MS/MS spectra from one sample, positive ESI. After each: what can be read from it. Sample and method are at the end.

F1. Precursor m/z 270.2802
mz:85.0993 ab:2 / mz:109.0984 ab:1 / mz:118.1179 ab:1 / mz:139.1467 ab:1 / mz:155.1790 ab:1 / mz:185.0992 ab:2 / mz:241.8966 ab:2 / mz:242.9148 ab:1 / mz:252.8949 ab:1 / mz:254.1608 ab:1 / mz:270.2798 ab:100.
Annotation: Composition C17H36NO+; not identified further. This scan alone may not settle the call. RT = 7.6 min

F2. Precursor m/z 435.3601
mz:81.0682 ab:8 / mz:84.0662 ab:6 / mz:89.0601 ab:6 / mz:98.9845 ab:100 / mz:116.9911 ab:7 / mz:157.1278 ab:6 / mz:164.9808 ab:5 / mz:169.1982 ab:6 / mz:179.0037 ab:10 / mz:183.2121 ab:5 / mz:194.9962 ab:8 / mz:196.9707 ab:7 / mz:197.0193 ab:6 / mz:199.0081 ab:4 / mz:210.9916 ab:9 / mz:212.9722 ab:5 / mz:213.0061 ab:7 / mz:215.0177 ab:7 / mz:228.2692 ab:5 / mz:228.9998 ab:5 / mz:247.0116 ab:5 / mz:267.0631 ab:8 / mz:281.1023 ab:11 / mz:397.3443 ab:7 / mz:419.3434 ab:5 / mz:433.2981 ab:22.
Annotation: [M+H]+ of C24H51O4P; best candidate, uncertain: Tris(2-ethylhexyl)phosphate, CCCCC(CC)COP(=O)(OCC(CC)CCCC)OCC(CC)CCCC. Class: Organic phosphoric acids and derivatives. Estimated probability 0.57. RT = 8.6 min.
Possible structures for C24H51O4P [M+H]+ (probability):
- Tris(2-ethylhexyl)phosphate, CCCCC(CC)COP(=O)(OCC(CC)CCCC)OCC(CC)CCCC, p=57%
- something else, p=43%
Peaks:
- 98.9845 = H4O4P+

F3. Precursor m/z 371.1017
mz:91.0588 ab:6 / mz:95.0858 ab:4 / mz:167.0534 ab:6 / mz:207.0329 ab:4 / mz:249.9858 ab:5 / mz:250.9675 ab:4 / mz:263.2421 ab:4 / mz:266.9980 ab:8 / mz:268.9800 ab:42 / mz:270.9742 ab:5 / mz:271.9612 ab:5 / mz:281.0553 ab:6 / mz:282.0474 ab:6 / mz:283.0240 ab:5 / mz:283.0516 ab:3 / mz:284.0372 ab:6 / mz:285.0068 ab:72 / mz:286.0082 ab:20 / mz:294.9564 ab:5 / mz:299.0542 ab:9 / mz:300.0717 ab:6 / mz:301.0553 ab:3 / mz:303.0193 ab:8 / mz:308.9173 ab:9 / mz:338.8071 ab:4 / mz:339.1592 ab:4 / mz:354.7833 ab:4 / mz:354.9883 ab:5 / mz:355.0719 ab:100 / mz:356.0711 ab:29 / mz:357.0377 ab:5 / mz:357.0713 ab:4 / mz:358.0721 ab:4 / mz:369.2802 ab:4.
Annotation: Likely siloxane background ion. Estimated probability 0.95. RT = 7.6 min

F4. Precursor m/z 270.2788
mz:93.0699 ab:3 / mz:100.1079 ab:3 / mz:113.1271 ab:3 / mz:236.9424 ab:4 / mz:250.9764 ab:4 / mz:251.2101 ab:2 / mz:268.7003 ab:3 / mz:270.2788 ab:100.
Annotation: Composition C17H36NO+; not identified further. This scan alone may not settle the call. RT = 7.6 min

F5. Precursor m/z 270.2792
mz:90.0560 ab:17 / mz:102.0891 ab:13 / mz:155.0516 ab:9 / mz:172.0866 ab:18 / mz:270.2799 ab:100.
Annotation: Best ion formula, uncertain: C17H36NO+. RT = 7.4 min

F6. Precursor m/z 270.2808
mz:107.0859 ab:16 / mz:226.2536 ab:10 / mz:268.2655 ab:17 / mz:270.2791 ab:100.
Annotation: Best ion formula, uncertain: C17H36NO+. This scan alone may not settle the call. Estimated probability 0.85. RT = 8.0 min.
Peaks:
- 270.2791 = precursor
- 226.2536 = C15H32N+ loss of C2H4O
- 107.0859 = C8H11+

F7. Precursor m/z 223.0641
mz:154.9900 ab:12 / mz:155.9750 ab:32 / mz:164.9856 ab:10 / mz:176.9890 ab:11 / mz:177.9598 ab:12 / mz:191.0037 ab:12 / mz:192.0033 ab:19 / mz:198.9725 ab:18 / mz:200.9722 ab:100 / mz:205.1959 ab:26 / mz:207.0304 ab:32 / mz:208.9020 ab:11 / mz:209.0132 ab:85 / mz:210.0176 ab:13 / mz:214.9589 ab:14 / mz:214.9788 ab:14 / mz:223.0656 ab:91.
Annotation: Best ion formula, uncertain: C9H19S3+. This scan alone may not settle the call. Some main peaks are unassigned, so the spectrum may be mixed. RT = 8.1 min

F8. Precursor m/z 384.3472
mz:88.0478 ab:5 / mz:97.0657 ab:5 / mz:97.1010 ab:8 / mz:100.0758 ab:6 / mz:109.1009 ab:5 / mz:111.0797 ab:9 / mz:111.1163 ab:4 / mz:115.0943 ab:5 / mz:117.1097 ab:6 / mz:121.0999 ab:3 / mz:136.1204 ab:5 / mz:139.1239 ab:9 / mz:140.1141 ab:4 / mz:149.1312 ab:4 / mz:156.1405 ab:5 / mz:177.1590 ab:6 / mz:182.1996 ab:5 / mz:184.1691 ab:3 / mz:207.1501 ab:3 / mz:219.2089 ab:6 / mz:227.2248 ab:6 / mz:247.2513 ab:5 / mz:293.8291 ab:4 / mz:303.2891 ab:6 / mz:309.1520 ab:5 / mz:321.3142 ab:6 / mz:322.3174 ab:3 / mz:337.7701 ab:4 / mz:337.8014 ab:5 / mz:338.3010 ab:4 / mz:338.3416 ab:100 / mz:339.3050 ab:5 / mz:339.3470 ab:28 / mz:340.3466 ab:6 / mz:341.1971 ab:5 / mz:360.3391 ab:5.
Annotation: Likely formula C23H45NO3 ([M+H]+, ion C23H46NO3+). Estimated probability 0.80. RT = 7.7 min.
Peaks:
- 338.3416 = C22H44NO+ loss of CH2O2
- 321.3142 = C22H41O+ loss of CH5NO2
- 303.2891 = C18H39O3+ loss of C5H7N
- 111.1163 = C8H15+
- 111.0797 = C7H11O+
- 109.1009 = C8H13+
- 100.0758 = C5H10NO+
- 97.1010 = C7H13+

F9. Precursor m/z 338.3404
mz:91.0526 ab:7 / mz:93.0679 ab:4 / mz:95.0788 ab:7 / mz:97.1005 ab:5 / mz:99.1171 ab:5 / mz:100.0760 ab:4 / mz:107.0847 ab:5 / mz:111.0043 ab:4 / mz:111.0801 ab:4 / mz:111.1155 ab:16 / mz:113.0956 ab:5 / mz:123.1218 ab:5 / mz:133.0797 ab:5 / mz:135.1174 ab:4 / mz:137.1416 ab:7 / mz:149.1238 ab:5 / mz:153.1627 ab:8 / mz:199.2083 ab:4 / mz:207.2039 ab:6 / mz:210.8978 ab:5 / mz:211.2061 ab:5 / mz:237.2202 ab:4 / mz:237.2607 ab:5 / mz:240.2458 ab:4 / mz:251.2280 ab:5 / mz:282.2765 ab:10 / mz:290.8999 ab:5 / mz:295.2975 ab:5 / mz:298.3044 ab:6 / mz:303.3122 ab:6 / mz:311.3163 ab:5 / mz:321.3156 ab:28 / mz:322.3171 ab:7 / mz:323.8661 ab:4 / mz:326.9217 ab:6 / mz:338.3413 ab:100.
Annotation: Best ion formula, uncertain: C22H44NO+. RT = 8.3 min

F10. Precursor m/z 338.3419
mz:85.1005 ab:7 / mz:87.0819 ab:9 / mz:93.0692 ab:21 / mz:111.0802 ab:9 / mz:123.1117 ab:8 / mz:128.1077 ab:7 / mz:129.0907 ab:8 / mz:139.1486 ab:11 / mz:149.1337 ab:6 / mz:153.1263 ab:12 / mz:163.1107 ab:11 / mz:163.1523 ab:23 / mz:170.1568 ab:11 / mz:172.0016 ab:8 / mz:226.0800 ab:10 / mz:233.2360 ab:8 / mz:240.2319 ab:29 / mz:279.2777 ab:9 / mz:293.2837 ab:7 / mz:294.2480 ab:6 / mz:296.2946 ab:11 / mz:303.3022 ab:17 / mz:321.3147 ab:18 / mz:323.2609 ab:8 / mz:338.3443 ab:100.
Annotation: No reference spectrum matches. Formula: undetermined. Precursor loses NH3 to 321.3147, C3H6 to 296.2946, C2H7N to 293.2837. By mass alone: 139.1486 C10H19+, 128.1077 C7H14NO+, 93.0692 C7H9+, 85.1005 C6H13+. RT = 7.7 min

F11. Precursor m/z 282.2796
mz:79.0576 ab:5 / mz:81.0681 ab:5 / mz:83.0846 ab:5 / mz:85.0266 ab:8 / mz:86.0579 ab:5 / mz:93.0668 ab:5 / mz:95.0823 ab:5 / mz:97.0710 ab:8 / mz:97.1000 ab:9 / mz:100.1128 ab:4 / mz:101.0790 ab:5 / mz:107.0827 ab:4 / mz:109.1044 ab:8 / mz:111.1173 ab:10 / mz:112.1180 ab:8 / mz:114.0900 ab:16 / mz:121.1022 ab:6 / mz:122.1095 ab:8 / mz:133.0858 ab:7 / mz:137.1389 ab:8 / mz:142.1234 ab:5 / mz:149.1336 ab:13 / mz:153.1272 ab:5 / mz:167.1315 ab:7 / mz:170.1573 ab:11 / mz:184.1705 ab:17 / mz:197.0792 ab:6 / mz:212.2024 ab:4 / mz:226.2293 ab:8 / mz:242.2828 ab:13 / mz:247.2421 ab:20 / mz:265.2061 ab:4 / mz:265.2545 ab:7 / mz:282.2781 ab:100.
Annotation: Best ion formula, uncertain: C18H36NO+. This scan alone may not settle the call. RT = 7.2 min

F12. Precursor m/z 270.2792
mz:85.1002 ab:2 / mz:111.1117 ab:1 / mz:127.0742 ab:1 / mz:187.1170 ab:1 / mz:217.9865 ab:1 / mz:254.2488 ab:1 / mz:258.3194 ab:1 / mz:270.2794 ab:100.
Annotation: Best ion formula, uncertain: C17H36NO+. RT = 7.6 min

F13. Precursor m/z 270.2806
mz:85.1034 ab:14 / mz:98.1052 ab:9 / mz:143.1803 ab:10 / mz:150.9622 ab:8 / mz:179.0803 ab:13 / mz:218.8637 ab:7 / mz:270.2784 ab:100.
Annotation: Best ion formula, uncertain: C17H36NO+. This scan alone may not settle the call. RT = 8.0 min

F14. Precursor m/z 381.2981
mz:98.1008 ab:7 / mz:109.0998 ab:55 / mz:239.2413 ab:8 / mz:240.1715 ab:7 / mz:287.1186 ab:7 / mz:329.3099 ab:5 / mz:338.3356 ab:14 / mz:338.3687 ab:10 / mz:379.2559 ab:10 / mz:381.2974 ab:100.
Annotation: Composition C21H42NaO4+; not identified further. This ion alone may not settle the call. RT = 7.8 min

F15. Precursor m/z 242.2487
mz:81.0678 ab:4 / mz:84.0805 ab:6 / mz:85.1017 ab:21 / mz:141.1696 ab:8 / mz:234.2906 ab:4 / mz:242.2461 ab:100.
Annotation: Best ion formula, uncertain: C15H32NO+. Estimated probability 0.61. RT = 7.5 min.
Possible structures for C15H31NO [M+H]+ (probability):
- octapinol, CCCC(CCC)CC1CCN(CCO)CC1, p=4%
- CCCCCCCC1CCC(CC(O)CC)N1 (in silico), p=4%
- 6-Acetamidotridecane, CCCCCCCC(CCCCC)NC(C)=O, p=4%
- something else, p=88%
Peaks:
- 242.2461 = precursor
- 85.1017 = C6H13+
- 84.0805 = C5H10N+

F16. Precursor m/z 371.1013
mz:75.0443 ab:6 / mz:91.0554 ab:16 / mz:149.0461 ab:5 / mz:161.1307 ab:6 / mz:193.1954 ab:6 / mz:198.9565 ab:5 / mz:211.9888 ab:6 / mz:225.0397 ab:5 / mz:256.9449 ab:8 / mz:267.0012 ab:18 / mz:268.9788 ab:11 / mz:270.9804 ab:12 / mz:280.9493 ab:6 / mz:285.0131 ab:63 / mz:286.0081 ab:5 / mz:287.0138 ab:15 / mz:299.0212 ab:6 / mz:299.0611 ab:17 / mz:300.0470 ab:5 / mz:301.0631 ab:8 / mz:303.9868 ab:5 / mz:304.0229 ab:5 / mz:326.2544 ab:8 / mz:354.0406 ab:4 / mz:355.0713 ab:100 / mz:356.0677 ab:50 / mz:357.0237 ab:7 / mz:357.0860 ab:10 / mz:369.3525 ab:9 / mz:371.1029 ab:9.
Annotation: Likely siloxane background ion. Estimated probability 0.95. RT = 8.1 min

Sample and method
Organism: Homo sapiens
Mass spectrometer: maXis
Preparation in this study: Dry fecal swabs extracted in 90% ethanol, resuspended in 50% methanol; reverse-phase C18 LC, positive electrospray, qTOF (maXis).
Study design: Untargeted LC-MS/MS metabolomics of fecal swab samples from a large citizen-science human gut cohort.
Material: feces
Extract: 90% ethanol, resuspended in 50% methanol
Dataset: AmericanGut3K dataset
Accession: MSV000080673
